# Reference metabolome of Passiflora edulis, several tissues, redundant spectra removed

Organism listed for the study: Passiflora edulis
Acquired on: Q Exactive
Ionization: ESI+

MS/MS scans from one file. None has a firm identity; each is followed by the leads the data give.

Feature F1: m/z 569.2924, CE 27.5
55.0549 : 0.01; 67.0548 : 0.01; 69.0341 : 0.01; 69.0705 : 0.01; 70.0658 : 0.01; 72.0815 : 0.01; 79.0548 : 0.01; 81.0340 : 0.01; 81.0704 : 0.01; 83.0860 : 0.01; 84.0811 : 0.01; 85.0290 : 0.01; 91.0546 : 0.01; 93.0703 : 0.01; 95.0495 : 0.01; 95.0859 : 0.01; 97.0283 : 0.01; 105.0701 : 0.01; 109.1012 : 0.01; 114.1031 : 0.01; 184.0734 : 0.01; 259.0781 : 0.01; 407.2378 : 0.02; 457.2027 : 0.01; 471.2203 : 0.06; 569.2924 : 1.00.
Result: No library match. Formula: undetermined. Fragments with one fitting formula: 114.1031 C5H12N3+, 109.1012 C8H13+, 105.0701 C8H9+, 97.0283 C5H5O2+, 95.0859 C7H11+, 95.0495 C6H7O+, 93.0703 C7H9+, 91.0546 C7H7+, 85.0290 C4H5O2+, 84.0811 C5H10N+, 83.0860 C6H11+, 81.0704 C6H9+, 81.0340 C5H5O+, 79.0548 C6H7+, 69.0341 C4H5O+. Commonly read as 91.0546 (benzyl or tropylium), though other structures fit.

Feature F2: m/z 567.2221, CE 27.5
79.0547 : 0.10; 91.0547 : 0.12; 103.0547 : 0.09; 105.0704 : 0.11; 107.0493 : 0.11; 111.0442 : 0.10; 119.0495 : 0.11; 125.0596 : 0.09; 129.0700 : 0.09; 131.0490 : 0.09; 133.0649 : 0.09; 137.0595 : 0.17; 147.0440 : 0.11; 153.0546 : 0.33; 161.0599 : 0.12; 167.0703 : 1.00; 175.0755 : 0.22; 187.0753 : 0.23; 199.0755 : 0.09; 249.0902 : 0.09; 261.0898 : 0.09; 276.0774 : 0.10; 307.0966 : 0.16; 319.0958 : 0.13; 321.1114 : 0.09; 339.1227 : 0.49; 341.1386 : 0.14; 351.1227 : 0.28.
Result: Tentative composition C31H35O10+.
Annotated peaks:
- 79.0547 = C6H7+
- 91.0547 = C7H7+
- 103.0547 = C8H7+
- 105.0704 = C8H9+
- 107.0493 = C7H7O+
- 111.0442 = C6H7O2+
- 119.0495 = C8H7O+
- 125.0596 = C7H9O2+
- 129.0700 = C10H9+
- 131.0490 = C9H7O+
- 133.0649 = C9H9O+
- 137.0595 = C8H9O2+
- 147.0440 = C9H7O2+
- 153.0546 = C8H9O3+
- 161.0599 = C10H9O2+
- 167.0703 = C9H11O3+
- 175.0755 = C11H11O2+
- 187.0753 = C12H11O2+
- 199.0755 = C13H11O2+
- 307.0966 = C19H15O4+
- 339.1227 = C20H19O5+
- 341.1386 = C20H21O5+
- 351.1227 = C21H19O5+

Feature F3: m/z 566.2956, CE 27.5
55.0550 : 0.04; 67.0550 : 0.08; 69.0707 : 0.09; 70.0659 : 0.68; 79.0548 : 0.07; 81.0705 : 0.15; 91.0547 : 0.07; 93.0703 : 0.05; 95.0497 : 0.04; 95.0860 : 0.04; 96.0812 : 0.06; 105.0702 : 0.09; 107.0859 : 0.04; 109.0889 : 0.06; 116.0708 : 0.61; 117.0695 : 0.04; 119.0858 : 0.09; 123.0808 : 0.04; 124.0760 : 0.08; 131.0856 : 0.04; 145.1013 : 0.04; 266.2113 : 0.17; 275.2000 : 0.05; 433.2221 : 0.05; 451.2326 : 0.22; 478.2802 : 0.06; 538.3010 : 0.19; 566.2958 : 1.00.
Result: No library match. Formula: undetermined. Fragments with one fitting formula: 145.1013 C11H13+, 131.0856 C10H11+, 124.0760 C7H10NO+, 123.0808 C8H11O+, 119.0858 C9H11+, 116.0708 C5H10NO2+, 107.0859 C8H11+, 105.0702 C8H9+, 96.0812 C6H10N+, 95.0860 C7H11+, 95.0497 C6H7O+, 93.0703 C7H9+, 91.0547 C7H7+, 79.0548 C6H7+.

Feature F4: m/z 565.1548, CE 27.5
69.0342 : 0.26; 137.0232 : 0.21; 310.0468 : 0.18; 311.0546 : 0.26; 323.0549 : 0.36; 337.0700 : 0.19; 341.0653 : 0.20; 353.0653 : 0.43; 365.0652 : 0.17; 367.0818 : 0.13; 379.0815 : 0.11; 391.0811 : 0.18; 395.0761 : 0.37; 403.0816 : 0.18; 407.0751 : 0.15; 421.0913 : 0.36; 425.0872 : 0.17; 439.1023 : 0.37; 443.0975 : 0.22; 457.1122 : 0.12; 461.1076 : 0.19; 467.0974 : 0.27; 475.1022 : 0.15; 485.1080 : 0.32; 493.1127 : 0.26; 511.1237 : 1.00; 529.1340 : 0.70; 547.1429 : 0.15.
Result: [M+H]+ of C26H28O14; a weak lead is CC1OC(c2c(O)c(C3OCC(O)C(O)C3O)c3oc(-c4ccc(O)c(O)c4)cc(=O)c3c2O)C(O)C(O)C1O or something close to it.
Structure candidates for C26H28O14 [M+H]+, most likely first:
- CC1OC(c2c(O)c(C3OCC(O)C(O)C3O)c3oc(-c4ccc(O)c(O)c4)cc(=O)c3c2O)C(O)C(O)C1O, p=0.17
- CC1OC(c2c(O)c(C3OCC(O)C(O)C3O)c(O)c3c(=O)cc(-c4ccc(O)c(O)c4)oc23)C(O)C(O)C1O, p=0.10
- none of these, p=0.73
Annotated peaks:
- 69.0342 = C4H5O+
- 137.0232 = C7H5O3+
- 310.0468 = C17H10O6+•
- 323.0549 = C18H11O6+
- 341.0653 = C18H13O7+
- 353.0653 = C19H13O7+
- 367.0818 = C20H15O7+ (loss of C6H14O7)
- 403.0816 = C23H15O7+ (loss of C3H14O7)
- 439.1023 = C23H19O9+ (loss of C3H10O5)
- 443.0975 = C22H19O10+ (loss of C4H10O4)
- 461.1076 = C22H21O11+ (loss of C4H8O3)
- 467.0974 = C24H19O10+ (loss of C2H10O4)
- 475.1022 = C26H19O9+ (loss of H10O5)
- 485.1080 = C24H21O11+ (loss of C2H8O3)
- 493.1127 = C26H21O10+ (loss of H8O4)
- 511.1237 = C26H23O11+ (loss of 3 H2O)
- 529.1340 = C26H25O12+ (loss of 2 H2O)

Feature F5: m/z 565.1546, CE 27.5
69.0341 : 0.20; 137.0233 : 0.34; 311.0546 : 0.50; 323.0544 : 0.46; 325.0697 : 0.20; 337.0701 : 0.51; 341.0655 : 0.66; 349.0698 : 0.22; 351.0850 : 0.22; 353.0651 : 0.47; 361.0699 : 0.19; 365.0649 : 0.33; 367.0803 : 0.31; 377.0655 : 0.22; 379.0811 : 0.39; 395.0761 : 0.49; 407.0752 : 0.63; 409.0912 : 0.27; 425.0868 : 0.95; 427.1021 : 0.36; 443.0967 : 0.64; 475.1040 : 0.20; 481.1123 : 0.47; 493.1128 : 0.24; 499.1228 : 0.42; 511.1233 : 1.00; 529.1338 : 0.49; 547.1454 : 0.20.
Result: Likely formula C26H28O14 ([M+H]+, ion C26H29O14+).

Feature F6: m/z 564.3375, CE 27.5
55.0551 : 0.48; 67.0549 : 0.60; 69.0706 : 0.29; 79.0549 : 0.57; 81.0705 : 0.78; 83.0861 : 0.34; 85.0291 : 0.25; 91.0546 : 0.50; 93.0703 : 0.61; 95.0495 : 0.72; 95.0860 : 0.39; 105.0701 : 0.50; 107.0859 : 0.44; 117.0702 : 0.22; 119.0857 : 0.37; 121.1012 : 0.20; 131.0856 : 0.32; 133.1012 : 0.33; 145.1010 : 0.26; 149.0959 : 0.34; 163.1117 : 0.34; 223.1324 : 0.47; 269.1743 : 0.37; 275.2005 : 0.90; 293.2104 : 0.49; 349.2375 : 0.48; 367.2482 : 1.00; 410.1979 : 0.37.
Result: Tentatively the lipid MGMG 18:3;O2 (C27H46O11, [M+NH4]+).
Annotated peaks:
- 55.0551 = C4H7+
- 67.0549 = C5H7+
- 69.0706 = C5H9+
- 79.0549 = C6H7+
- 81.0705 = C6H9+
- 83.0861 = C6H11+
- 85.0291 = C4H5O2+
- 91.0546 = C7H7+
- 93.0703 = C7H9+
- 95.0495 = C6H7O+
- 95.0860 = C7H11+
- 105.0701 = C8H9+
- 107.0859 = C8H11+
- 117.0702 = C9H9+
- 119.0857 = C9H11+
- 121.1012 = C9H13+
- 131.0856 = C10H11+
- 133.1012 = C10H13+
- 145.1010 = C11H13+
- 149.0959 = C10H13O+
- 163.1117 = C11H15O+
- 223.1324 = C13H19O3+
- 275.2005 = C18H27O2+
- 367.2482 = C21H35O5+ (loss of C6H15NO6)

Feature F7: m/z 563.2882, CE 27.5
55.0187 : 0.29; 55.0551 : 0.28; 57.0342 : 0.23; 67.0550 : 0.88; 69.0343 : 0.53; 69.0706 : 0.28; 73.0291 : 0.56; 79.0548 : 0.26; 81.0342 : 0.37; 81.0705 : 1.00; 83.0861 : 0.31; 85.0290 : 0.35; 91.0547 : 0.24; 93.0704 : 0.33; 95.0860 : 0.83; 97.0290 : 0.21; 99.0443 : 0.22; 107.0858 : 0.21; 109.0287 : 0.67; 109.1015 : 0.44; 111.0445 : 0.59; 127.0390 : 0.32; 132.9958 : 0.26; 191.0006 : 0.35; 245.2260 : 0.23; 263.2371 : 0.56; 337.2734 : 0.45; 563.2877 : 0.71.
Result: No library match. Formula: undetermined. Fragments with one fitting formula: 127.0390 C6H7O3+, 111.0445 C6H7O2+, 109.1015 C8H13+, 109.0287 C6H5O2+, 107.0858 C8H11+, 99.0443 C5H7O2+, 97.0290 C5H5O2+, 95.0860 C7H11+, 93.0704 C7H9+, 91.0547 C7H7+, 85.0290 C4H5O2+, 83.0861 C6H11+, 79.0548 C6H7+. Commonly read as 91.0547 (benzyl or tropylium), though other structures fit.

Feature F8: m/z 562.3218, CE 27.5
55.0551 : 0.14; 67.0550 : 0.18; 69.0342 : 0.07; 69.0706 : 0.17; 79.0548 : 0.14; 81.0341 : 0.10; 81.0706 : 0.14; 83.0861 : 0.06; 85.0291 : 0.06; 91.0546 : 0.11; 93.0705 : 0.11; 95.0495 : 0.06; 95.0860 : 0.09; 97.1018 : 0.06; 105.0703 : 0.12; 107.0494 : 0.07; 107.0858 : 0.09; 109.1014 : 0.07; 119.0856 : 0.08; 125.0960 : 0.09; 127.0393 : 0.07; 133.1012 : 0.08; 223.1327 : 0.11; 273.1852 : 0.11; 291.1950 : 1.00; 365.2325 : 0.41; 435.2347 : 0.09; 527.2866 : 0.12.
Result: Likely formula C27H44O11 ([M+NH4]+, ion C27H48NO11+).
Annotated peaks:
- 55.0551 = C4H7+
- 67.0550 = C5H7+
- 69.0342 = C4H5O+
- 69.0706 = C5H9+
- 79.0548 = C6H7+
- 81.0341 = C5H5O+
- 81.0706 = C6H9+
- 83.0861 = C6H11+
- 85.0291 = C4H5O2+
- 91.0546 = C7H7+
- 93.0705 = C7H9+
- 95.0495 = C6H7O+
- 95.0860 = C7H11+
- 97.1018 = C7H13+
- 105.0703 = C8H9+
- 107.0494 = C7H7O+
- 107.0858 = C8H11+
- 109.1014 = C8H13+
- 119.0856 = C9H11+
- 125.0960 = C8H13O+
- 127.0393 = C6H7O3+
- 133.1012 = C10H13+
- 223.1327 = C13H19O3+
- 273.1852 = C18H25O2+
- 365.2325 = C21H33O5+ (loss of C6H15NO6)
- 527.2866 = C27H43O10+ (loss of H2O + NH3)

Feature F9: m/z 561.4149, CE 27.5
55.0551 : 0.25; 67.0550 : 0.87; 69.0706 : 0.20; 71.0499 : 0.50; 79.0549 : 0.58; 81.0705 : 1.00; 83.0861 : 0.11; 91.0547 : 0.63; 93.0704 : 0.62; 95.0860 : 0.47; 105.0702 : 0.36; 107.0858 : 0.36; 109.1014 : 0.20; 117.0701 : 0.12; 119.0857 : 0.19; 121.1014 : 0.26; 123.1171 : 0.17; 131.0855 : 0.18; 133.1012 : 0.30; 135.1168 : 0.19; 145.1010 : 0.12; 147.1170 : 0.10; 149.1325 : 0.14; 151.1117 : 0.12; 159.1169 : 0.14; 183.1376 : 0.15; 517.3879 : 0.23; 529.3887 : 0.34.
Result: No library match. Formula: undetermined. Fragments with one fitting formula: 159.1169 C12H15+, 151.1117 C10H15O+, 149.1325 C11H17+, 147.1170 C11H15+, 145.1010 C11H13+, 135.1168 C10H15+, 133.1012 C10H13+, 131.0855 C10H11+, 123.1171 C9H15+, 121.1014 C9H13+, 119.0857 C9H11+, 117.0701 C9H9+, 109.1014 C8H13+, 107.0858 C8H11+, 105.0702 C8H9+, 95.0860 C7H11+, 93.0704 C7H9+, 91.0547 C7H7+, 83.0861 C6H11+, 81.0705 C6H9+, 79.0549 C6H7+. Commonly read as 91.0547 (benzyl or tropylium), though other structures fit.

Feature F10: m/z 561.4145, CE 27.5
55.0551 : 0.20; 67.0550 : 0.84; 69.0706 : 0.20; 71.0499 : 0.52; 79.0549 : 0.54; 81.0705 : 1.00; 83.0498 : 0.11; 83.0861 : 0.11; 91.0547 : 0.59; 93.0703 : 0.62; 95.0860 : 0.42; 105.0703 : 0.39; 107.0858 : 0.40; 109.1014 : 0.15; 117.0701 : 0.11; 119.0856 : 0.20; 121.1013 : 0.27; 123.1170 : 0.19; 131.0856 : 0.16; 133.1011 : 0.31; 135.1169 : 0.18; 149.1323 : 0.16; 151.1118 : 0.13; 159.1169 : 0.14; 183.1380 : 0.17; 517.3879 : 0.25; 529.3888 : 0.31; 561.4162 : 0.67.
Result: Tentative composition C34H57O6+.
Annotated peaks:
- 55.0551 = C4H7+
- 67.0550 = C5H7+
- 69.0706 = C5H9+
- 71.0499 = C4H7O+
- 79.0549 = C6H7+
- 81.0705 = C6H9+
- 83.0498 = C5H7O+
- 83.0861 = C6H11+
- 91.0547 = C7H7+
- 93.0703 = C7H9+
- 95.0860 = C7H11+
- 105.0703 = C8H9+
- 107.0858 = C8H11+
- 109.1014 = C8H13+
- 117.0701 = C9H9+
- 119.0856 = C9H11+
- 121.1013 = C9H13+
- 123.1170 = C9H15+
- 131.0856 = C10H11+
- 133.1011 = C10H13+
- 135.1169 = C10H15+
- 149.1323 = C11H17+
- 151.1118 = C10H15O+
- 159.1169 = C12H15+
- 183.1380 = C11H19O2+
- 529.3888 = C33H53O5+ (loss of CH4O)
- 561.4162 = C34H57O6+ precursor

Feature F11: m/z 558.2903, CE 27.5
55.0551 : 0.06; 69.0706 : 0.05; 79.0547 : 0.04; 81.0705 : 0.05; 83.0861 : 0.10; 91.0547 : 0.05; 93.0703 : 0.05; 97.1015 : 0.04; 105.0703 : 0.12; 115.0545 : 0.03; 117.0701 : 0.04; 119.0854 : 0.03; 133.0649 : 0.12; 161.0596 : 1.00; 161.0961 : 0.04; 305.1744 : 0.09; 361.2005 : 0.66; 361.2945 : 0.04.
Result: Tentative composition C27H44NO11+.
Annotated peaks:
- 55.0551 = C4H7+
- 69.0706 = C5H9+
- 81.0705 = C6H9+
- 83.0861 = C6H11+
- 91.0547 = C7H7+
- 93.0703 = C7H9+
- 105.0703 = C8H9+
- 133.0649 = C9H9O+
- 161.0596 = C10H9O2+
- 305.1744 = C18H25O4+

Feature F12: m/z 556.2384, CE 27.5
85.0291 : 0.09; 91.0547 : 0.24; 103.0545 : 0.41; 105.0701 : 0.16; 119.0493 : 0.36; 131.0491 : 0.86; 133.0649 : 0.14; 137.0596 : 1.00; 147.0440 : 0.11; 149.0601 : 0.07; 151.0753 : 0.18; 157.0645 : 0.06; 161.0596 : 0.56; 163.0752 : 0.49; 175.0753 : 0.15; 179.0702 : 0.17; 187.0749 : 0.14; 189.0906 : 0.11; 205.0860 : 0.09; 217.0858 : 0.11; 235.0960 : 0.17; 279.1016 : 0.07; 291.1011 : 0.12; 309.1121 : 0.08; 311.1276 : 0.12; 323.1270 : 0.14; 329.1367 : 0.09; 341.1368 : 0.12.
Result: [M+NH4]+ of C26H34O12; a weak lead is COc1cc(C(OC2OC(CO)C(O)C(O)C2O)C(CO)Oc2ccc(C=CCO)cc2OC)ccc1O or something close to it.
Structure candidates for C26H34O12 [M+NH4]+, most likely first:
- Citrusin A, COc1cc(C=CCO)ccc1OC(CO)C(O)c1ccc(OC2OC(CO)C(O)C(O)C2O)c(OC)c1, p=0.30
- COc1ccc(C(OC2OC(CO)C(O)C(O)C2O)C(CO)Oc2ccc(C=CCO)cc2OC)cc1O, p=0.13
- COc1cc(C(OC2OC(CO)C(O)C(O)C2O)C(CO)Oc2ccc(C=CCO)cc2OC)ccc1O, p=0.11
- COc1cc(C(O)C(CO)Oc2ccc(C=CCOC3OC(CO)C(O)C(O)C3O)cc2OC)ccc1O, p=0.07
- COc1cc(C(O)C(COC2OC(CO)C(O)C(O)C2O)Oc2ccc(C=CCO)cc2OC)ccc1O, p=0.07
- none of these, p=0.32
Annotated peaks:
- 85.0291 = C4H5O2+
- 91.0547 = C7H7+
- 103.0545 = C8H7+
- 105.0701 = C8H9+
- 119.0493 = C8H7O+
- 131.0491 = C9H7O+
- 133.0649 = C9H9O+
- 137.0596 = C8H9O2+
- 147.0440 = C9H7O2+
- 149.0601 = C9H9O2+
- 151.0753 = C9H11O2+
- 157.0645 = C11H9O+
- 161.0596 = C10H9O2+
- 163.0752 = C10H11O2+
- 175.0753 = C11H11O2+
- 179.0702 = C10H11O3+
- 187.0749 = C12H11O2+
- 189.0906 = C12H13O2+
- 205.0860 = C12H13O3+
- 217.0858 = C13H13O3+
- 235.0960 = C13H15O4+
- 279.1016 = C18H15O3+

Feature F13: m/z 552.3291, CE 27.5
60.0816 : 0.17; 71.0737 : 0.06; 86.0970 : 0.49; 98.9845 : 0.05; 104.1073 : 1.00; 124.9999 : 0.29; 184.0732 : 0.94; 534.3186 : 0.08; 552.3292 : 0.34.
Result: Tentatively the lipid LPC 18:2;O2 (C26H50NO9P, [M+H]+).
Annotated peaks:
- 60.0816 = C3H10N+
- 86.0970 = C5H12N+
- 98.9845 = H4O4P+
- 104.1073 = C5H14NO+
- 124.9999 = C2H6O4P+
- 184.0732 = C5H15NO4P+
- 534.3186 = C26H49NO8P+ (loss of H2O)
- 552.3292 = C26H51NO9P+ precursor

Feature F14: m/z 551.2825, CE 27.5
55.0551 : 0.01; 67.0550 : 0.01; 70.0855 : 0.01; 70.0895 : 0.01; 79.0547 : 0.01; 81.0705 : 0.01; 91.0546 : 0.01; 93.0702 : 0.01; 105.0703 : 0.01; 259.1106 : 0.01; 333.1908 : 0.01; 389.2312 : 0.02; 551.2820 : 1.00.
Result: Tentative composition C27H44NaO10+.
Annotated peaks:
- 55.0551 = C4H7+
- 67.0550 = C5H7+
- 79.0547 = C6H7+
- 81.0705 = C6H9+
- 91.0546 = C7H7+
- 93.0702 = C7H9+
- 105.0703 = C8H9+
- 333.1908 = C16H29O7+
- 389.2312 = C21H34NaO5+ (loss of C6H10O5)
- 551.2820 = C27H44NaO10+ precursor

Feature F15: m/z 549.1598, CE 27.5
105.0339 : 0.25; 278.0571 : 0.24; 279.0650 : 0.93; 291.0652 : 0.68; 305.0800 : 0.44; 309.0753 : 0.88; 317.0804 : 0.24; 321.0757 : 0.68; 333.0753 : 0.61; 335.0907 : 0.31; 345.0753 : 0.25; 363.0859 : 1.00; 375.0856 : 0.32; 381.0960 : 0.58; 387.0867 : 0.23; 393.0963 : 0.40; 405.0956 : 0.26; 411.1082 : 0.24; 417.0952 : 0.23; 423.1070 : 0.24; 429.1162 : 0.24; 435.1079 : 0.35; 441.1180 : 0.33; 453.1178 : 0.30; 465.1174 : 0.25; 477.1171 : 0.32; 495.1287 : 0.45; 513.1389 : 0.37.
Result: Ion formula C26H29O13+; adduct and structure open.

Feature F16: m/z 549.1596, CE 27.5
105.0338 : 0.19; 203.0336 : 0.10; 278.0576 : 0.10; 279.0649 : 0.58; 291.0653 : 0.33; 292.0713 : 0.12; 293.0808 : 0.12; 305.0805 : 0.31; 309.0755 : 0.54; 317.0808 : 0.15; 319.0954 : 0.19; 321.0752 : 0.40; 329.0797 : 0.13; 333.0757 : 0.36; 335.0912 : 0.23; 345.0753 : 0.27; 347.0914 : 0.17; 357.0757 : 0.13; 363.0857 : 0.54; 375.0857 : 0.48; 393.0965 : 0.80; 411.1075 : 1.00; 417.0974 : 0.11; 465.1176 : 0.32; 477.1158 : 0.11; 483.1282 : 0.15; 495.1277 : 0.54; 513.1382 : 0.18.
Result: [M+H]+ of C26H28O13; a weak lead is O=c1cc(-c2ccccc2)oc2c(C3OC(CO)C(O)C(O)C3O)c(O)c(C3OC(CO)C(O)C3O)c(O)c12 or something close to it.

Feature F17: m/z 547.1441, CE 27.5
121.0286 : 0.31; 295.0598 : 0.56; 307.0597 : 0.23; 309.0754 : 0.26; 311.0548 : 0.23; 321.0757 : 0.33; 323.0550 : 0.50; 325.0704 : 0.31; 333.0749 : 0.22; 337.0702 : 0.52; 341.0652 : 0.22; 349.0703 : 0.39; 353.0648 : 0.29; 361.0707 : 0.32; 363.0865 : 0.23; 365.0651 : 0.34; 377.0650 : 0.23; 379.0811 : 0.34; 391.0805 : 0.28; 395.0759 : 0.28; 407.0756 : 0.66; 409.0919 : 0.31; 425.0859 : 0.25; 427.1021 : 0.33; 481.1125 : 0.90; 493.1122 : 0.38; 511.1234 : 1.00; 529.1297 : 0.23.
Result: Likely formula C26H26O13 ([M+H]+, ion C26H27O13+).
Structure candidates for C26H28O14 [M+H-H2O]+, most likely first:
- Schaftoside, O=c1cc(-c2ccc(O)cc2)oc2c(C3OCC(O)C(O)C3O)c(O)c(C3OC(CO)C(O)C(O)C3O)c(O)c12, p=0.09
- Isoschaftoside, O=c1cc(-c2ccc(O)cc2)oc2c(C3OC(CO)C(O)C(O)C3O)c(O)c(C3OCC(O)C(O)C3O)c(O)c12, p=0.04
- none of these, p=0.87
Annotated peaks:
- 121.0286 = C7H5O2+
- 295.0598 = C17H11O5+
- 309.0754 = C18H13O5+
- 311.0548 = C17H11O6+
- 321.0757 = C19H13O5+
- 323.0550 = C18H11O6+
- 325.0704 = C18H13O6+
- 363.0865 = C21H15O6+ (loss of C5H12O7)
- 379.0811 = C21H15O7+ (loss of C5H12O6)
- 395.0759 = C21H15O8+ (loss of C5H12O5)
- 409.0919 = C22H17O8+ (loss of C4H10O5)
- 427.1021 = C22H19O9+ (loss of C4H8O4)
- 481.1125 = C25H21O10+ (loss of CH6O3)
- 511.1234 = C26H23O11+ (loss of 2 H2O)

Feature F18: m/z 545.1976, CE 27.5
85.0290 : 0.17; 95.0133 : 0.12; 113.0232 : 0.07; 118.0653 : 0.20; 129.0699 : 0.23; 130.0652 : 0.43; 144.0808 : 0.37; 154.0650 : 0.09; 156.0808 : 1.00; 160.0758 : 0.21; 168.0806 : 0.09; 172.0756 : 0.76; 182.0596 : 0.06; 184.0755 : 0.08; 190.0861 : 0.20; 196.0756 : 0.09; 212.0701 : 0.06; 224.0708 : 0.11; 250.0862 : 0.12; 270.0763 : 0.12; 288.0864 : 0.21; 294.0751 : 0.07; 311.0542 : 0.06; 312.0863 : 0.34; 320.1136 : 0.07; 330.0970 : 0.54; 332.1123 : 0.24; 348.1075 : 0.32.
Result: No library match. Formula: undetermined. Fragments with one fitting formula: 172.0756 C11H10NO+, 156.0808 C11H10N+, 144.0808 C10H10N+, 130.0652 C9H8N+, 129.0699 C10H9+, 118.0653 C8H8N+, 113.0232 C5H5O3+, 95.0133 C5H3O2+, 85.0290 C4H5O2+. Commonly read as 130.0652 (indole methylene), though other structures fit.

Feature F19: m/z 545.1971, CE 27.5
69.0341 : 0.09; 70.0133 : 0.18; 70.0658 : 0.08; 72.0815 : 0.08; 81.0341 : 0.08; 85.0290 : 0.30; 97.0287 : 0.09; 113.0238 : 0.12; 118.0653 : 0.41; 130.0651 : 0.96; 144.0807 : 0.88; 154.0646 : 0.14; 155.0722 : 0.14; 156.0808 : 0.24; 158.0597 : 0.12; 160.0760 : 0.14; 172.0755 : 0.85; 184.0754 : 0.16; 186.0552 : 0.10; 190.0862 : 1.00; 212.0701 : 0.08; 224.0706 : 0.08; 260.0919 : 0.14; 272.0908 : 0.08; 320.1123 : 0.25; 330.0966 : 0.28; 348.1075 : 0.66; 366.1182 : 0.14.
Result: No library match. Formula: undetermined. Fragments with one fitting formula: 156.0808 C11H10N+, 144.0807 C10H10N+, 130.0651 C9H8N+, 118.0653 C8H8N+, 113.0238 C5H5O3+, 97.0287 C5H5O2+, 85.0290 C4H5O2+, 81.0341 C5H5O+, 69.0341 C4H5O+. Commonly read as 130.0651 (indole methylene), though other structures fit.
